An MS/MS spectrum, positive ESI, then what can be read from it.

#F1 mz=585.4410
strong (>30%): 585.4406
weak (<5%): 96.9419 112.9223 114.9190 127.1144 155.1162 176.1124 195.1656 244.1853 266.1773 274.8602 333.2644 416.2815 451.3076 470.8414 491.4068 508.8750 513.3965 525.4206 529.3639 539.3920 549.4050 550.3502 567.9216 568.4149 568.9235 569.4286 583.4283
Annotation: Losses from the precursor: NH3 to 568.4149, C2H4O2 to 525.4206. No confident formula. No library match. Retention 0.2 min.

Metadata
Organism: Homo sapiens
Instrument: maXis
Extract: ethyl acetate and methanol
Method: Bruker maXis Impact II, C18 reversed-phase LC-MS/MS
Clinical group: cystic fibrosis
Material: sputum
Project: Longitudinal CF Sputum Samples
Tags: Cystic Fibrosis
